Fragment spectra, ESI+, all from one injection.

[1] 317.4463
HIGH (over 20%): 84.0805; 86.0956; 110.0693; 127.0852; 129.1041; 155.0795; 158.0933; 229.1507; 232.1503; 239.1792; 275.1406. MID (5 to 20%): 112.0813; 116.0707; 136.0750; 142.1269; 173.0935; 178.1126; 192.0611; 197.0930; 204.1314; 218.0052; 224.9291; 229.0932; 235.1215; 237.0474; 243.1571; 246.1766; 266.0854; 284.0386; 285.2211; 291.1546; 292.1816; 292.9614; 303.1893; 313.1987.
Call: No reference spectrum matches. Formula: undetermined. By mass alone: 116.0707 C5H10NO2+, 86.0956 C5H12N+, 84.0805 C5H10N+. Retention time: 2.2 min.

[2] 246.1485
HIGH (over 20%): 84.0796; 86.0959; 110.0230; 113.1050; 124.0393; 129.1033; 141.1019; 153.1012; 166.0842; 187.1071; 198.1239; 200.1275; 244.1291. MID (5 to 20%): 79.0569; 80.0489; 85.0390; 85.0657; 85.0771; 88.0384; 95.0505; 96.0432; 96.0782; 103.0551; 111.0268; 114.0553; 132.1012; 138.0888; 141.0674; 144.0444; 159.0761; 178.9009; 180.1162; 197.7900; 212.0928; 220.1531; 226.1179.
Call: Ion formula probably C15H20NO2+. This scan alone may not settle the call. Some main peaks are unassigned, so the spectrum may be mixed. Retention time: 1.2 min.

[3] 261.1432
HIGH (over 20%): 84.0451 [C4H6NO+]; 84.0807 [C5H10N+]; 86.0962 [C5H12N+]; 102.0561; 104.0531; 110.0720; 148.0582; 167.0803. MID (5 to 20%): 85.0396 [C3H5N2O+]; 96.9718; 97.0768 [C5H9N2+]; 98.0233 [C4H4NO2+]; 103.0524; 107.0604 [C6H7N2+]; 109.0622; 112.0888; 120.0779; 122.0552; 130.0641 [C9H8N+]; 132.0809 [C9H10N+]; 133.0298; 135.0280 [C4H7O5+]; 150.0576; 157.0748; 158.1195; 165.0573; 170.1205; 178.0400; 184.0372; 197.0831; 212.1410; 237.1447; 241.0871; 243.1680; 245.0939; 259.0724.
Call: The ion is C11H21N2O5+. This scan alone may not settle the call. (p = 0.91). Retention time: 2.2 min.
Structure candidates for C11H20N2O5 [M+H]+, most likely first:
- 12% gamma-Glu-Ile, CCC(C)C(NC(=O)CCC(N)C(=O)O)C(=O)O
- 5% Glu-Leu, CC(C)CC(NC(=O)C(N)CCC(=O)O)C(=O)O
- 5% Leu-Glu, CC(C)CC(N)C(=O)NC(CCC(=O)O)C(=O)O
- 78% something else

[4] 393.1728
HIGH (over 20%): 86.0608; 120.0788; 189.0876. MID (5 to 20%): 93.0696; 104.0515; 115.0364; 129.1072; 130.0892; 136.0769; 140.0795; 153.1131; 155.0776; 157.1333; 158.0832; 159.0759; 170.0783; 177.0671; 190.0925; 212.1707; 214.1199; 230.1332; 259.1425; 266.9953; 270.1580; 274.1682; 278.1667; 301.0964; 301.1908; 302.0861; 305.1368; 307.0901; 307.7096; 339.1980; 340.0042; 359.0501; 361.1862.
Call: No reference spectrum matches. Formula: undetermined. By mass alone: 159.0759 C6H11N2O3+, 153.1131 C7H13N4+, 93.0696 C7H9+, 86.0608 C4H8NO+. Retention time: 2.1 min.

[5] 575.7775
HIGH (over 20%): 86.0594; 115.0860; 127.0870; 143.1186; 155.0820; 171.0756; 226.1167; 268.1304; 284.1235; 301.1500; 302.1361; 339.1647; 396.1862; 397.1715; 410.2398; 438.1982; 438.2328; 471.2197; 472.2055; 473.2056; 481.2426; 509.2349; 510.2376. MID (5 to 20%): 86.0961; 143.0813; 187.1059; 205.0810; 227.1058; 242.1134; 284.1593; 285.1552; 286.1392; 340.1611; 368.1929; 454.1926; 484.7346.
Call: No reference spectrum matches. Formula: undetermined. By mass alone: 171.0756 C7H11N2O3+, 143.1186 C7H15N2O+, 143.0813 C6H11N2O2+, 127.0870 C6H11N2O+, 115.0860 C5H11N2O+, 86.0961 C5H12N+, 86.0594 C4H8NO+. Retention time: 2.3 min.

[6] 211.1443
HIGH (over 20%): 86.0969 [C5H12N+]; 98.0599 [C5H8NO+]; 154.0741 [C7H10N2O2+•]; 155.1530; 183.1500 [C10H19N2O+ loss of CO]; 211.1439 [C11H19N2O2+ precursor]. MID (5 to 20%): 84.9578; 87.0972; 91.0582; 102.9720; 103.0498 [C3H7N2O2+]; 105.0690 [C8H9+]; 107.0483 [C7H7O+]; 112.0250; 114.0918 [C6H12NO+ loss of C5H7NO]; 115.0933; 120.0825; 121.0268; 121.0614; 121.0837; 122.0839; 131.0724; 133.0885; 137.0713 [C7H9N2O+ loss of C4H10O]; 138.1292; 143.9961; 148.0374; 148.0717; 149.0057; 151.0364; 151.0499; 153.0647; 163.1208; 167.0216; 179.0946 [C10H13NO2+•]; 194.1186 [C11H16NO2+ loss of NH3].
Call: Tentatively Cyclo(proline-leucine), CC(C)CC1NC(=O)C2CCCN2C1=O or a related isomer (C11H18N2O2, [M+H]+). Likely class: Carboxylic acids and derivatives. (p = 0.58). Retention time: 2.6 min.
Structure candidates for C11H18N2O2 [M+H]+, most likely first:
- 58% Cyclo(proline-leucine), CC(C)CC1NC(=O)C2CCCN2C1=O
- 42% something else

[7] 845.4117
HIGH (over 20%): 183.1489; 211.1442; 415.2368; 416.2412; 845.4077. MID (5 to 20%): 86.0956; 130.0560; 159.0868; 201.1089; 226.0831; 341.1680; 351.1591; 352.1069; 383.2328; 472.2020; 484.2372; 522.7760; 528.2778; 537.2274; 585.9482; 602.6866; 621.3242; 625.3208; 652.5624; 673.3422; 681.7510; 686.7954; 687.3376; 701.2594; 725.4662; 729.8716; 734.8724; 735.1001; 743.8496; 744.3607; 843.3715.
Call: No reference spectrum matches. Formula: undetermined. By mass alone: 86.0956 C5H12N+. Retention time: 2.7 min.

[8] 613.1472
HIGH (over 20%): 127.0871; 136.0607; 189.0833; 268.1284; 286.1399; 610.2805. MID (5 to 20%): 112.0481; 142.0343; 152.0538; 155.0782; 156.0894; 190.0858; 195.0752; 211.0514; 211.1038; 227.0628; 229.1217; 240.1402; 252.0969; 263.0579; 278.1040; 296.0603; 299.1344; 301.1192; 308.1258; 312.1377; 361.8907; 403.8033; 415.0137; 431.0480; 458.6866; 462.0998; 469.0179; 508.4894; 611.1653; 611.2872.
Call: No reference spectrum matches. Formula: undetermined. By mass alone: 127.0871 C6H11N2O+. Retention time: 1.2 min.

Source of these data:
Mass spectrometer: maXis
Run type: medium control
Medium: fecal culture medium with bile salts
Time: 72 h anaerobic incubation
Strain: Gardnerella vaginalis JCP8108
Method: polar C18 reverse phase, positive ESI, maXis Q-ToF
Extract: methanol
Study: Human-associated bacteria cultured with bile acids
